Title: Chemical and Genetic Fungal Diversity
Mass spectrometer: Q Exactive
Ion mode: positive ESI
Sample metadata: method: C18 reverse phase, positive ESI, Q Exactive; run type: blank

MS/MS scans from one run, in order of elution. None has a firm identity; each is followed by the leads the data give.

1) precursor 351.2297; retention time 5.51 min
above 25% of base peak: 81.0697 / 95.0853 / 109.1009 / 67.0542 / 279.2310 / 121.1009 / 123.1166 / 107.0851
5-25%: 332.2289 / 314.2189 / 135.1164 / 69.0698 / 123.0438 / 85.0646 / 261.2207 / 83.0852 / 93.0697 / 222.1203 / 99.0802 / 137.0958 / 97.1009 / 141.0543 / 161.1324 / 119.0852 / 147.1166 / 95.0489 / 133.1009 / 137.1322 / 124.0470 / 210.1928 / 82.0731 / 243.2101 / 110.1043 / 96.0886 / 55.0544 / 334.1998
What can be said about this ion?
Small ions: 161.1324 C12H17+, 147.1166 C11H15+, 141.0543 C7H9O3+, 137.1322 C10H17+, 137.0958 C9H13O+, 135.1164 C10H15+, 133.1009 C10H13+, 123.1166 C9H15+, 123.0438 C7H7O2+, 121.1009 C9H13+, 119.0852 C9H11+, 109.1009 C8H13+, 107.0851 C8H11+, 99.0802 C6H11O+, 97.1009 C7H13+, 95.0853 C7H11+, 95.0489 C6H7O+, 93.0697 C7H9+, 85.0646 C5H9O+, 83.0852 C6H11+, 81.0697 C6H9+, 69.0698 C5H9+, 67.0542 C5H7+, 55.0544 C4H7+. No formula scored well. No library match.

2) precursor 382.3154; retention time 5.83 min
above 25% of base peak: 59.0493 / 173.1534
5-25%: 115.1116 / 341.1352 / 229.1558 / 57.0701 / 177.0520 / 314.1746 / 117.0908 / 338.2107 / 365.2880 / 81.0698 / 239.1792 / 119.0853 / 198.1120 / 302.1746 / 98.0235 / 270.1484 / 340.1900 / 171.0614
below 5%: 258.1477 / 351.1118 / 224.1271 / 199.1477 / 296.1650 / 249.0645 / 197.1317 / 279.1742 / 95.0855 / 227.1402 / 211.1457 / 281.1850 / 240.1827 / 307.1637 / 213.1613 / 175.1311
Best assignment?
Small ions: 173.1534 C10H21O2+, 119.0853 C9H11+, 117.0908 C6H13O2+, 115.1116 C7H15O+, 98.0235 C4H4NO2+, 81.0698 C6H9+, 59.0493 C3H7O+, 57.0701 C4H9+. No formula scored well. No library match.

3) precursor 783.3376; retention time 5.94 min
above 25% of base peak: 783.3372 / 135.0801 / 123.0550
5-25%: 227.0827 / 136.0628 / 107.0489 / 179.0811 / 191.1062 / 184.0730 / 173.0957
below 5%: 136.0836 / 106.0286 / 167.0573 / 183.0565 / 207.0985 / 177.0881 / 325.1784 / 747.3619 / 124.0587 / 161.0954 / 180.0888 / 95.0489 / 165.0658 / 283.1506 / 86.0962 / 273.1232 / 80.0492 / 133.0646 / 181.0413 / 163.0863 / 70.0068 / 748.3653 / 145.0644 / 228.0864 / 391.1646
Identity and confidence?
Small ions: 135.0801 C9H11O+, 123.0550 C6H7N2O+, 107.0489 C7H7O+. No formula scored well. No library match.

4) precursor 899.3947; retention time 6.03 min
above 25% of base peak: 461.1921 [C26H30NaO6+]
5-25%: 462.1950 / 207.0983 [C10H16NaO3+] / 177.0879 [C9H14NaO2+] / 283.1505 [C13H24NaO5+] / 437.1928 [C24H30NaO6+]
below 5%: 253.1405 [C12H22NaO4+] / 485.2856 [C27H42NaO6+] / 301.1604 / 325.0658 / 315.1759 / 502.2166 / 269.1349 / 239.1250 / 163.0726
Identity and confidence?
Ion formula probably C52H60NaO12+.

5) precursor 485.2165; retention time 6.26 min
above 25% of base peak: 409.1635 [C24H25O6+ (C3H8O2 lost)] / 121.1009 [C9H13+] / 363.1584 [C23H23O4+ (C4H10O4 lost)] / 93.0698 [C7H9+] / 69.0698 [C5H9+]
5-25%: 319.1679 [C22H23O2+ (C5H10O6 lost)] / 391.1531 [C24H23O5+ (C3H10O3 lost)] / 201.0544 [C12H9O3+] / 345.1469 / 439.2097 [C26H31O6+ (CH2O2 lost)] / 335.1639 [C22H23O3+ (C5H10O5 lost)] / 81.0697 [C6H9+] / 107.0489 [C7H7O+] / 255.0645 [C15H11O4+] / 410.1632 / 133.1009 [C10H13+] / 102.0913 / 243.0641 [C14H11O4+] / 161.0961 [C11H13O+] / 163.1115 [C11H15O+] / 229.0489 [C13H9O4+] / 271.0583 / 373.1408 / 423.1788 [C25H27O6+ (C2H6O2 lost)] / 245.0437 [C13H9O5+] / 241.0492 [C14H9O4+] / 213.0542 [C13H9O3+] / 412.1787 / 173.0592 [C11H9O2+] / 349.1429 [C22H21O4+ (C5H12O4 lost)] / 95.0852 [C7H11+] / 107.0853 [C8H11+] / 231.0645 [C13H11O4+] / 440.2143 / 105.0696 [C8H9+] / 203.0699 [C12H11O3+]
Annotation?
C27H33O8+; most likely C27H32O8 as [M+H]+. No structure assigned.

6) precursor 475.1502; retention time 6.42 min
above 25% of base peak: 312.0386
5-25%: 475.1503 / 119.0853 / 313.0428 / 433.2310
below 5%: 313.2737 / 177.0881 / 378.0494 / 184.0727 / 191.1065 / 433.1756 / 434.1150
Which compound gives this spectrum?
Small ions: 119.0853 C9H11+. Formula candidates: C21H28N2NaO7S+, score 0.26. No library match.

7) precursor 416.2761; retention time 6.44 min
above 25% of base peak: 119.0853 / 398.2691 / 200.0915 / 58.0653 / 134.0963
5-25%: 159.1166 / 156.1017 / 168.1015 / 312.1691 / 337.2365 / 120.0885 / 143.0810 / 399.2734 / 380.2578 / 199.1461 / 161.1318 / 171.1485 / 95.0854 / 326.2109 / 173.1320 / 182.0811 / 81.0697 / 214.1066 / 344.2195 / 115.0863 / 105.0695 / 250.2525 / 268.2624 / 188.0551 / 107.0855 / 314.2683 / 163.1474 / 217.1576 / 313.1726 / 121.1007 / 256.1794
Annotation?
Small ions: 173.1320 C13H17+, 171.1485 C9H19N2O+, 163.1474 C12H19+, 161.1318 C12H17+, 159.1166 C12H15+, 156.1017 C8H14NO2+, 143.0810 C6H11N2O2+, 134.0963 C9H12N+, 121.1007 C9H13+, 119.0853 C9H11+, 115.0863 C5H11N2O+, 107.0855 C8H11+, 105.0695 C8H9+, 95.0854 C7H11+, 81.0697 C6H9+, 58.0653 C3H8N+. No formula scored well. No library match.

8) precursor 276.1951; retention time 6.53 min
above 25% of base peak: 236.1721 / 95.0853 [C7H11+ (C10H15NO2 lost)] / 81.0697 [C6H9+ (C11H17NO2 lost)] / 67.0542 [C5H7+] / 109.1010 [C8H13+ (C9H13NO2 lost)]
5-25%: 123.1165 [C9H15+ (C8H11NO2 lost)] / 237.1747 / 137.1322 [C10H17+ (C7H9NO2 lost)] / 140.0339 / 235.1687 [C15H23O2+ (C2H3N lost)] / 173.1321 [C13H17+ (C4H9NO2 lost)] / 121.1009 [C9H13+ (C8H13NO2 lost)] / 93.0697 [C7H9+ (C10H17NO2 lost)] / 135.1165 [C10H15+ (C7H11NO2 lost)] / 107.0853 [C8H11+ (C9H15NO2 lost)] / 69.0698 [C5H9+] / 180.1096 / 57.0700 [C4H9+] / 149.1320 [C11H17+ (C6H9NO2 lost)] / 83.0853 [C6H11+ (C11H15NO2 lost)] / 151.1477 [C11H19+ (C6H7NO2 lost)] / 209.1531 [C13H21O2+ (C4H5N lost)] / 97.1010 [C7H13+ (C10H13NO2 lost)] / 261.2205 / 154.0495 / 131.0853 [C10H11+ (C7H15NO2 lost)] / 159.1163 [C12H15+ (C5H11NO2 lost)] / 147.1164 [C11H15+ (C6H11NO2 lost)]
below 5%: 195.1374 [C12H19O2+ (C5H7N lost)] / 79.0540 [C6H7+ (C11H19NO2 lost)] / 208.0964 / 55.0544 [C4H7+] / 243.2101 / 179.1064 [C11H15O2+ (C6H11N lost)] / 223.1689 [C14H23O2+ (C3H3N lost)] / 191.1426 [C13H19O+ (C4H7NO lost)]
Annotation?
Ion formula C17H26NO2+; adduct and structure open.

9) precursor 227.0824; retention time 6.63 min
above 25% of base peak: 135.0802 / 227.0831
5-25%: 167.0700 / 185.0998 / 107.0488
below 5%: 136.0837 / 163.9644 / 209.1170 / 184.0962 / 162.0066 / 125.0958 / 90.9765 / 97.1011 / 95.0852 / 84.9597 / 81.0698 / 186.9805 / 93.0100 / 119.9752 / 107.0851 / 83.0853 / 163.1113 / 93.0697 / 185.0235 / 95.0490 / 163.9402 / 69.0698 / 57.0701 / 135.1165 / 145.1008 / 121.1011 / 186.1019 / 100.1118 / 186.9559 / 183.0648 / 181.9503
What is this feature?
Small ions: 135.0802 C9H11O+, 107.0488 C7H7O+. Formula candidates: C11H16O3P+, score 0.19. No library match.

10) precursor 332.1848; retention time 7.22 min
above 25% of base peak: 332.1849 [C19H26NO4+ precursor] / 188.0550 / 163.1477 [C12H19+ (C7H7NO4 lost)] / 304.1899 [C18H26NO3+ (CO lost)] / 152.0339 [C7H6NO3+ (C12H20O lost)] / 170.0444 [C7H8NO4+ (C12H18 lost)]
5-25%: 102.0548 [C4H8NO2+] / 107.0854 [C8H11+] / 84.0442 [C4H6NO+] / 314.1746 [C19H24NO3+ (H2O lost)] / 147.1165 [C11H15+ (C8H11NO4 lost)] / 81.0697 [C6H9+] / 144.0652 [C6H10NO3+ (C13H16O lost)] / 133.1009 [C10H13+ (C9H13NO4 lost)] / 91.0539 [C7H7+] / 161.1318 [C12H17+ (C7H9NO4 lost)] / 135.1165 [C10H15+ (C9H11NO4 lost)] / 189.1270 [C13H17O+ (C6H9NO3 lost)] / 109.1010 [C8H13+] / 313.2148 / 95.0853 [C7H11+] / 121.1011 [C9H13+] / 270.1484 [C17H20NO2+ (C2H6O2 lost)] / 123.0437 [C7H7O2+] / 149.1322 [C11H17+ (C8H9NO4 lost)] / 126.0182 [C5H4NO3+] / 164.1511 / 288.1579 [C17H22NO3+ (C2H4O lost)] / 105.0697 [C8H9+] / 240.2686 / 68.9970 [C3HO2+] / 58.0653 [C3H8N+] / 100.0392 [C4H6NO2+] / 138.0547 [C7H8NO2+ (C12H18O2 lost)] / 126.0547 [C6H8NO2+] / 287.0561
Identity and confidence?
Ion formula C19H26NO4+; adduct and structure open.

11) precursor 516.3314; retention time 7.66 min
above 25% of base peak: 133.1010 [C10H13+] / 149.0959 [C10H13O+]
5-25%: 171.1013 [C9H15O3+] / 189.1117 [C9H17O4+] / 475.2628 / 153.0908 [C9H13O2+] / 319.2260 [C20H31O3+ (C10H15NO3 lost)] / 85.0648 [C5H9O+] / 111.0800 [C7H11O+] / 91.0542 [C7H7+] / 57.0702 [C4H9+] / 134.1044 / 127.0751 [C7H11O2+]
below 5%: 485.2882 [C29H41O6+ (CH5N lost)] / 69.0335 [C4H5O+] / 69.0699 / 85.0283 / 337.2007 / 109.0646 / 81.0698 / 147.0799 / 474.2585 / 135.0802 / 95.0853 / 83.0854 / 93.0696 / 266.1747 / 79.0543 / 229.0687 / 107.0852 / 67.0542 / 55.0545 / 107.0489 / 320.2282 / 476.2636 / 71.0492
Which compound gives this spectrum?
C30H46NO6+; most likely C30H42O6 as [M+NH4]+. No structure assigned.

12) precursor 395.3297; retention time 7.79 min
above 25% of base peak: 69.0698 [C5H9+] / 182.1172 / 83.0853 [C6H11+] / 395.3298 [C28H43O+ precursor]
5-25%: 57.0701 [C4H9+] / 213.1633 [C16H21+ (C12H22O lost)] / 125.1322 [C9H17+] / 183.1204 / 251.1788 [C19H23+ (C9H20O lost)] / 225.1633 [C17H21+ (C11H22O lost)] / 377.3195 [C28H41+ (H2O lost)] / 211.1474 [C16H19+ (C12H24O lost)] / 311.2365 [C22H31O+ (C6H12 lost)] / 81.0698 [C6H9+] / 253.1946 [C19H25+ (C9H18O lost)] / 199.1478 [C15H19+ (C13H24O lost)] / 143.0854 [C11H11+] / 293.2261 [C22H29+ (C6H14O lost)] / 269.1893 [C19H25O+ (C9H18 lost)] / 109.1010 [C8H13+] / 157.1009 [C12H13+] / 214.1667 / 95.0853 [C7H11+] / 226.1665 / 170.1173 / 307.2418 [C23H31+ (C5H12O lost)] / 185.1321 [C14H17+] / 171.1171 [C13H15+]
below 5%: 107.0854 [C8H11+] / 159.1163 [C12H15+] / 145.1009 [C11H13+] / 197.1320 [C15H17+ (C13H26O lost)] / 121.1011 [C9H13+] / 271.2052 [C19H27O+ (C9H16 lost)] / 67.0542 [C5H7+] / 89.0595
Best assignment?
C28H43O+; most likely C28H42O as [M+H]+. No structure assigned.
Ranked candidates: CC(C)C(C)C=CC(C)C1CC=C2C3=C(CCC21C)C1(C)CCC(O)CC1=CC3 as [M+H]+ 0.34; Cerevisterol, CC(C)C(C)C=CC(C)C1CCC2C3=CC(O)C4(O)CC(O)CCC4(C)C3CCC21C as [M+H-2H2O]+ 0.14; something else 0.52

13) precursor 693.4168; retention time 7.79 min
above 25% of base peak: 693.4156 [C36H62NaO11+ precursor]
5-25%: 413.1769 [C18H30NaO9+] / 521.3075 [C27H46NaO8+ (C9H16O3 lost)] / 109.1010 [C8H13+] / 551.5010 / 95.0854 [C7H11+] / 81.0697 [C6H9+] / 184.0728 [C9H12O4+•] / 282.2784 / 57.0701 [C4H9+] / 67.0543 [C5H7+]
below 5%: 71.0853 [C5H11+] / 552.5059 / 91.0389 [C3H7O3+] / 85.0281 [C4H5O2+] / 173.1166 [C9H17O3+] / 414.1801 / 83.0853 [C6H11+] / 61.0285 [C2H5O2+] / 85.1009 [C6H13+] / 522.3095 / 243.0833 [C9H16NaO6+] / 73.0282 [C3H5O2+] / 97.0282 [C5H5O2+] / 69.0697 [C5H9+] / 337.2740 [C21H37O3+] / 123.1168 [C9H15+] / 177.0883 [C9H14NaO2+] / 195.0987 [C9H16NaO3+] / 127.0384 [C6H7O3+] / 313.2728 [C19H37O3+] / 229.1432 [C12H21O4+] / 101.0229 [C4H5O3+] / 97.1009 [C7H13+] / 119.0856 [C9H11+] / 531.3663 [C32H51O6+ (C4H11NaO5 lost)]
Best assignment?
C36H62NaO11+; most likely C36H62O11 as [M+Na]+. No structure assigned.

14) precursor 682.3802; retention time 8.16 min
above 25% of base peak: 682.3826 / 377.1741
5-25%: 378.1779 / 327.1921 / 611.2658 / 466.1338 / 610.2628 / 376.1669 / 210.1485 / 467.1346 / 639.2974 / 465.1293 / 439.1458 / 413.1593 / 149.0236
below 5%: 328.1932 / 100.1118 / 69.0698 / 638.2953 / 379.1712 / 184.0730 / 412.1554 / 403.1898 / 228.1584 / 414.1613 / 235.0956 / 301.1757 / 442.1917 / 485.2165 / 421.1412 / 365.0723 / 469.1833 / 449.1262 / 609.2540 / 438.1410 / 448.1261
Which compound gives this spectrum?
Small ions: 100.1118 C6H14N+, 69.0698 C5H9+. No formula scored well. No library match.

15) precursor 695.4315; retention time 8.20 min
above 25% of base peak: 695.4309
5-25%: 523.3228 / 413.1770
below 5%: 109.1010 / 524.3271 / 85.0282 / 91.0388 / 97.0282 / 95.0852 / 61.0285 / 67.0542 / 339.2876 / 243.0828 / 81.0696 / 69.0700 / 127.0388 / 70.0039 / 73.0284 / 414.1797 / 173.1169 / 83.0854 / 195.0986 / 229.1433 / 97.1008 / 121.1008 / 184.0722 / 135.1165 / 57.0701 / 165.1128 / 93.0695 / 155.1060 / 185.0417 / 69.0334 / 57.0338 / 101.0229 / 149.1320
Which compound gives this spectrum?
Small ions: 173.1169 C9H17O3+, 165.1128 C8H13N4+, 135.1165 C10H15+, 127.0388 C6H7O3+, 121.1008 C9H13+, 109.1010 C8H13+, 97.1008 C7H13+, 97.0282 C5H5O2+, 95.0852 C7H11+, 91.0388 C3H7O3+, 85.0282 C4H5O2+, 83.0854 C6H11+, 81.0696 C6H9+, 73.0284 C3H5O2+, 69.0700 C5H9+, 67.0542 C5H7+, 61.0285 C2H5O2+, 57.0701 C4H9+. Formula candidates: C34H59N6O9+, score 0.37. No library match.
